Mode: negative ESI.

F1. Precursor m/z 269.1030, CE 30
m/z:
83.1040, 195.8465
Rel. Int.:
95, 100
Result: Best ion formula, uncertain: C13H17O6-. This scan alone may not settle the call. The spectrum may be mixed. Observed at 2.4 min.

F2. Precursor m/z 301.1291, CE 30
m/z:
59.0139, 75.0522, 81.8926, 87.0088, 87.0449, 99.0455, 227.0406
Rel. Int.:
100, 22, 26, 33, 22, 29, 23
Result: Assigned ions: 99.0455 C5H7O2-, 87.0449 C4H7O2-, 87.0088 C3H3O3-, 59.0139 C2H3O2-. Best ion formula, uncertain: C14H21O7-. (p = 0.87) The spectrum may be mixed. Observed at 2.4 min.

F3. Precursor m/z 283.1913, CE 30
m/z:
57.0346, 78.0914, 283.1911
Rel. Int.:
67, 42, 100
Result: Best ion formula, uncertain: C16H27O4-. This scan alone may not settle the call. (p = 0.89) The spectrum may be mixed. Observed at 2.4 min.

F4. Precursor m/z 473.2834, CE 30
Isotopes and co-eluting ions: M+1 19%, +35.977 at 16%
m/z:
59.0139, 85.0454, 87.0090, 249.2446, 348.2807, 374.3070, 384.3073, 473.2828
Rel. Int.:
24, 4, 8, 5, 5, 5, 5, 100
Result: No annotation. Observed at 2.4 min.

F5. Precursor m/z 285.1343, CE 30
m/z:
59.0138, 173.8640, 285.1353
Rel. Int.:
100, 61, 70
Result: Ion formula C14H21O6-; adduct and structure open. This scan alone may not settle the call. (p = 0.96) The spectrum may be mixed. Observed at 2.4 min.

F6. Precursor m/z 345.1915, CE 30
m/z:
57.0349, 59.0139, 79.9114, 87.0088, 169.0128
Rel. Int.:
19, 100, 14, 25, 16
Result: Fragment formulas: 87.0088 C3H3O3-, 59.0139 C2H3O2-, 57.0349 C3H5O-. Best ion formula, uncertain: C17H29O7-. (p = 0.78) The spectrum may be mixed. Observed at 2.4 min.

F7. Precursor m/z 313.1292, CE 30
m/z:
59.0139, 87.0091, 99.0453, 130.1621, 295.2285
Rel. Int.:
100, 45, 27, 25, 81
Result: Best ion formula, uncertain: C15H21O7-. This scan alone may not settle the call. (p = 0.80) The spectrum may be mixed. Observed at 2.4 min.

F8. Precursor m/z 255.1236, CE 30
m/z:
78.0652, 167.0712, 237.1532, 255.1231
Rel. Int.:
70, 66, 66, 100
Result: Ion formula C13H19O5-; adduct and structure open. This scan alone may not settle the call. The spectrum may be mixed. Observed at 2.4 min.

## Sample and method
Source: Caenorhabditis elegans
Mass spectrometer: Thermo Orbitrap ID-X Tribrid
Method: negative mode lipidomics, C18
Medium: NGM plates with OP50, 51 mM NaCl
Material: whole worms (day 1 adults)
Genotype: wild type
Time: day 1 adult
Run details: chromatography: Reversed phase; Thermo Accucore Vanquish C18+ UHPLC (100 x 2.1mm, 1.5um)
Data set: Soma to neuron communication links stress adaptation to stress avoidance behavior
